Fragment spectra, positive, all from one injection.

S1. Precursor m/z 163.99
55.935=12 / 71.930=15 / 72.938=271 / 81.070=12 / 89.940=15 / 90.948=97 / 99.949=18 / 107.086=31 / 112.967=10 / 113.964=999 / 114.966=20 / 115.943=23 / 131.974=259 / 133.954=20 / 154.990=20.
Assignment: Reads as inorganic or metal-containing ion. RT = 7.8 min

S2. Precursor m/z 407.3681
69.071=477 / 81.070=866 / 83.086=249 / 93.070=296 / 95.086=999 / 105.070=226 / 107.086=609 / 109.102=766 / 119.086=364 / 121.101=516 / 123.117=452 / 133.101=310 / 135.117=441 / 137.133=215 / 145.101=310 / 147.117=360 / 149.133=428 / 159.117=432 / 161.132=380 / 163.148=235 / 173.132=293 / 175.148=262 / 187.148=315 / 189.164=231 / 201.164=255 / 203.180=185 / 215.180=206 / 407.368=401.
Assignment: Low-mass fragments fit 173.132 C13H17+, 163.148 C12H19+, 161.132 C12H17+, 159.117 C12H15+, 149.133 C11H17+, 147.117 C11H15+, 145.101 C11H13+, 137.133 C10H17+, 123.117 C9H15+, 119.086 C9H11+, 109.102 C8H13+, 107.086 C8H11+, 105.070 C8H9+, 95.086 C7H11+, 93.070 C7H9+, 83.086 C6H11+. RT = 7.8 min

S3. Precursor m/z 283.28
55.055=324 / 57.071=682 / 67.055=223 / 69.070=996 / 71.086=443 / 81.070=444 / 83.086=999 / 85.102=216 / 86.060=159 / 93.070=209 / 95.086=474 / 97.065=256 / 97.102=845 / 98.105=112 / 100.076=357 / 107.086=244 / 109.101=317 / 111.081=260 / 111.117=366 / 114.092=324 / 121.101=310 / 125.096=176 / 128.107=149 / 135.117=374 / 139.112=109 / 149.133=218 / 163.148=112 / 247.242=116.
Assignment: Low-mass fragments fit 83.086 C6H11+, 81.070 C6H9+. RT = 7.8 min

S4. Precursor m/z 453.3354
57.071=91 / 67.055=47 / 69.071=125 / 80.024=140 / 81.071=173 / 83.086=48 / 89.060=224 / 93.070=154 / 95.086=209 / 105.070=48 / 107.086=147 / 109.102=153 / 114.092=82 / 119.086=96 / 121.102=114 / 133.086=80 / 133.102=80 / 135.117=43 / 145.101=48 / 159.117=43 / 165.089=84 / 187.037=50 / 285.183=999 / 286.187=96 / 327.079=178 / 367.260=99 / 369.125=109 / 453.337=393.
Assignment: Low-mass fragments fit 119.086 C9H11+, 114.092 C6H12NO+, 109.102 C8H13+, 107.086 C8H11+, 93.070 C7H9+, 89.060 C4H9O2+. Often a marker: 89.060 (polyethylene glycol unit); isomers are possible. RT = 7.8 min

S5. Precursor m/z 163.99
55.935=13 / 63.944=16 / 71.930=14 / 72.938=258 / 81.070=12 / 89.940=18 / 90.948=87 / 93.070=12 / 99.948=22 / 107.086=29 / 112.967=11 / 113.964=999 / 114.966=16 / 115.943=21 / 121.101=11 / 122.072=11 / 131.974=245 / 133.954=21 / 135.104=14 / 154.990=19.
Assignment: Reads as inorganic or metal-containing ion. RT = 7.8 min

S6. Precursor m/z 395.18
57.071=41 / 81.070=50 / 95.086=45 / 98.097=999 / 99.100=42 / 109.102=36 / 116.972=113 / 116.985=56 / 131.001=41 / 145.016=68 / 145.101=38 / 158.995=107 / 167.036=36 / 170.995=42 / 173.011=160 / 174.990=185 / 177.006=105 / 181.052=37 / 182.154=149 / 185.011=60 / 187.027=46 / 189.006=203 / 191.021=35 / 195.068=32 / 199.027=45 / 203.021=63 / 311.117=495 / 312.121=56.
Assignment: Low-mass fragments fit 98.097 C6H12N+, 81.070 C6H9+. RT = 7.8 min

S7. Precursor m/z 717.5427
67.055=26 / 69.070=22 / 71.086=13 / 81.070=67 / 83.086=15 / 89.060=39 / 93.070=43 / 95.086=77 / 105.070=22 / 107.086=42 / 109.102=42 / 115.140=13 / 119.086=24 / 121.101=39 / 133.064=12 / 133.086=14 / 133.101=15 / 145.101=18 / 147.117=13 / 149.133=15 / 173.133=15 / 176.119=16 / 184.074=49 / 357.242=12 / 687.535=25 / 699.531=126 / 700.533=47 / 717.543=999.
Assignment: Low-mass fragments fit 173.133 C13H17+, 149.133 C11H17+, 147.117 C11H15+, 145.101 C11H13+, 119.086 C9H11+, 109.102 C8H13+, 107.086 C8H11+, 105.070 C8H9+, 95.086 C7H11+, 89.060 C4H9O2+, 81.070 C6H9+, 71.086 C5H11+. Often a marker: 89.060 (polyethylene glycol unit); isomers are possible. RT = 7.7 min

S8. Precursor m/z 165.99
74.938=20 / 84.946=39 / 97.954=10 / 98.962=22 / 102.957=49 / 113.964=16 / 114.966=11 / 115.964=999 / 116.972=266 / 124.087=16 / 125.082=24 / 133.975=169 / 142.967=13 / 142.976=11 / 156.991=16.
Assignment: Reads as inorganic or metal-containing ion. RT = 7.9 min

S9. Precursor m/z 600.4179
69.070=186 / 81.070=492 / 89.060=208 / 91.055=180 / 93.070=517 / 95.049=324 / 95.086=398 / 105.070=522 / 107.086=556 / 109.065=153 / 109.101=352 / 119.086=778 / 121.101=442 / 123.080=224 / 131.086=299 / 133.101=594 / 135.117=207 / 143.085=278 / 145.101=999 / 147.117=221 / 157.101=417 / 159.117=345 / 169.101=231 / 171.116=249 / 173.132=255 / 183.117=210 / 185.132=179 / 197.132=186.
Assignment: Low-mass fragments fit 173.132 C13H17+, 169.101 C13H13+, 159.117 C12H15+, 157.101 C12H13+, 147.117 C11H15+, 145.101 C11H13+, 143.085 C11H11+, 131.086 C10H11+, 123.080 C8H11O+, 119.086 C9H11+, 109.101 C8H13+, 109.065 C7H9O+, 107.086 C8H11+, 105.070 C8H9+, 95.086 C7H11+, 95.049 C6H7O+, 93.070 C7H9+, 91.055 C7H7+, 89.060 C4H9O2+, 81.070 C6H9+. Often a marker: 91.055 (benzyl or tropylium), 89.060 (polyethylene glycol unit); isomers are possible. RT = 7.8 min

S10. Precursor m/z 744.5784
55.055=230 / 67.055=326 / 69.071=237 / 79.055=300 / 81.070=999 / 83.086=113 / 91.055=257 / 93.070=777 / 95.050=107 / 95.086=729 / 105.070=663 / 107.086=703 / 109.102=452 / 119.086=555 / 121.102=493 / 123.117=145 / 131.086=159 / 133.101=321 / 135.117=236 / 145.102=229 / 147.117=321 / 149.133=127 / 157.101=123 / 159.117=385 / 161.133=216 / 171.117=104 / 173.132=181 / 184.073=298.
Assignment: Low-mass fragments fit 173.132 C13H17+, 171.117 C13H15+, 161.133 C12H17+, 159.117 C12H15+, 157.101 C12H13+, 149.133 C11H17+, 147.117 C11H15+, 145.102 C11H13+, 131.086 C10H11+, 123.117 C9H15+, 119.086 C9H11+, 109.102 C8H13+, 107.086 C8H11+, 105.070 C8H9+, 95.086 C7H11+, 95.050 C6H7O+, 93.070 C7H9+, 81.070 C6H9+. RT = 7.8 min

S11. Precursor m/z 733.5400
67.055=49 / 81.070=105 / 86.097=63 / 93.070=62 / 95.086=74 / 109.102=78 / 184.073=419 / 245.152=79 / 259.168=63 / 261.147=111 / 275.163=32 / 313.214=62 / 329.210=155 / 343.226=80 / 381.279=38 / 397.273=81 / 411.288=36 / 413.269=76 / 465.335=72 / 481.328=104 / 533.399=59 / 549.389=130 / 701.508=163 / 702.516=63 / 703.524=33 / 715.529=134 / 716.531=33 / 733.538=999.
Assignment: Low-mass fragments fit 109.102 C8H13+, 95.086 C7H11+, 81.070 C6H9+. RT = 7.8 min

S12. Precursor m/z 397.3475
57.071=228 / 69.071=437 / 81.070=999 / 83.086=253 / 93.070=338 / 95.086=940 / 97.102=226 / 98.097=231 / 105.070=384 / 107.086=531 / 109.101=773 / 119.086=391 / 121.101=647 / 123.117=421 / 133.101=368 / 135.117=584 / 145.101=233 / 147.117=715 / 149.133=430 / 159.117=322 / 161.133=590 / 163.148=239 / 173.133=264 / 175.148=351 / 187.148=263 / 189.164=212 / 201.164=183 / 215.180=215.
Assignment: Low-mass fragments fit 173.133 C13H17+, 163.148 C12H19+, 161.133 C12H17+, 159.117 C12H15+, 149.133 C11H17+, 147.117 C11H15+, 145.101 C11H13+, 123.117 C9H15+, 119.086 C9H11+, 109.101 C8H13+, 107.086 C8H11+, 105.070 C8H9+, 98.097 C6H12N+, 97.102 C7H13+, 95.086 C7H11+, 93.070 C7H9+, 83.086 C6H11+, 81.070 C6H9+. RT = 7.9 min

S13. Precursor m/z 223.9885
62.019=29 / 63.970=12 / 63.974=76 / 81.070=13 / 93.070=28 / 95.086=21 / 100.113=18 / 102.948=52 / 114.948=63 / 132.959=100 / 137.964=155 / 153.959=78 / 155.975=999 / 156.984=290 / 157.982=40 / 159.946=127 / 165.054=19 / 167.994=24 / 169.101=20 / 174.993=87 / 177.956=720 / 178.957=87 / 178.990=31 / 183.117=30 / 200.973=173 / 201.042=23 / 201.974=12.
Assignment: Reads as inorganic or metal-containing ion. RT = 7.8 min

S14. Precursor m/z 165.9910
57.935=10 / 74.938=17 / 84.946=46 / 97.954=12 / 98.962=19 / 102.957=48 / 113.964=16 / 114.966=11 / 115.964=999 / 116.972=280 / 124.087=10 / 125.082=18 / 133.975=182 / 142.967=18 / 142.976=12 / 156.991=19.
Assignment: Reads as inorganic or metal-containing ion. RT = 7.8 min

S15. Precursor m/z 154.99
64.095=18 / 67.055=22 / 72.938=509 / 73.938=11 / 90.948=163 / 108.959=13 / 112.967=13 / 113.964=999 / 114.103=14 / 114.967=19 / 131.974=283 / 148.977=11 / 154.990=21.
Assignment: Reads as inorganic or metal-containing ion. RT = 7.8 min

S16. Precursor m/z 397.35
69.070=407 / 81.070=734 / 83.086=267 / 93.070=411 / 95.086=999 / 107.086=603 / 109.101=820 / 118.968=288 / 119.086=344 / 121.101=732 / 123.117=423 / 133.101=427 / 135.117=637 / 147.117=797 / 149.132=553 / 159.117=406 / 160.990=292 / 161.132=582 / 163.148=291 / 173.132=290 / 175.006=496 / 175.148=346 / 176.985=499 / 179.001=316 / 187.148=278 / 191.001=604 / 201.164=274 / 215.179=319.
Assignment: Low-mass fragments fit 173.132 C13H17+, 163.148 C12H19+, 161.132 C12H17+, 159.117 C12H15+, 149.132 C11H17+, 147.117 C11H15+, 123.117 C9H15+, 119.086 C9H11+, 109.101 C8H13+, 107.086 C8H11+, 95.086 C7H11+, 93.070 C7H9+, 83.086 C6H11+, 81.070 C6H9+. RT = 7.7 min

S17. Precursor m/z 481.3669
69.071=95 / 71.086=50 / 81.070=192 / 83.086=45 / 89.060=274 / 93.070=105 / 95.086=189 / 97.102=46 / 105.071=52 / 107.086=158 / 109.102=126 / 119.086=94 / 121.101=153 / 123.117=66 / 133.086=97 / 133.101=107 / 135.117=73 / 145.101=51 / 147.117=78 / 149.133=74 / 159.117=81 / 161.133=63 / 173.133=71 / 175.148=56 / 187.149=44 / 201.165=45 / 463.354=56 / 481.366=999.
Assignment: Low-mass fragments fit 173.133 C13H17+, 161.133 C12H17+, 159.117 C12H15+, 149.133 C11H17+, 147.117 C11H15+, 145.101 C11H13+, 123.117 C9H15+, 119.086 C9H11+, 109.102 C8H13+, 107.086 C8H11+, 97.102 C7H13+, 95.086 C7H11+, 93.070 C7H9+, 89.060 C4H9O2+, 83.086 C6H11+. Often a marker: 89.060 (polyethylene glycol unit); isomers are possible. RT = 7.8 min

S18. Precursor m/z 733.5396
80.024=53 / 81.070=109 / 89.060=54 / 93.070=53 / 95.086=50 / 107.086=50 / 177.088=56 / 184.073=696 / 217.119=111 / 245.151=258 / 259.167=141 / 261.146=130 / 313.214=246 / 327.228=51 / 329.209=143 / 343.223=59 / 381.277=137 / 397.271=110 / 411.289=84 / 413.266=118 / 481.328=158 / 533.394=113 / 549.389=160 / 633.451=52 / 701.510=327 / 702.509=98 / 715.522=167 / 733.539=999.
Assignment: Low-mass fragments fit 107.086 C8H11+, 95.086 C7H11+, 93.070 C7H9+, 89.060 C4H9O2+, 81.070 C6H9+. RT = 7.8 min

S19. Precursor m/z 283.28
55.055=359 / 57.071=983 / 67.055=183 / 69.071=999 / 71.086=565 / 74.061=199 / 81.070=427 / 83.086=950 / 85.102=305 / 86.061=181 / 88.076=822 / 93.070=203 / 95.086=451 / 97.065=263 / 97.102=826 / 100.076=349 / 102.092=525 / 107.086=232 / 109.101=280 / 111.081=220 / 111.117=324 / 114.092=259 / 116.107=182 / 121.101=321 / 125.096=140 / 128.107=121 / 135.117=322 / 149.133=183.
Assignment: Low-mass fragments fit 83.086 C6H11+. RT = 7.9 min

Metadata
Organism or sample type: Euphorbiaceae
MS platform: Q-Exactive Plus
Preparation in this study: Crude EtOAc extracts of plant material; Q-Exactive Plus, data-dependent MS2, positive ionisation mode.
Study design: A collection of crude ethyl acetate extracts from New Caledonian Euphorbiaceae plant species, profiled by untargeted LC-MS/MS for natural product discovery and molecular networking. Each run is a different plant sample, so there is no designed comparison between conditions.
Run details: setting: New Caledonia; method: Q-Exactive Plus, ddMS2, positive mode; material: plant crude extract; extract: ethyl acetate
Title: New Caledonian Euphorbiaceae part1
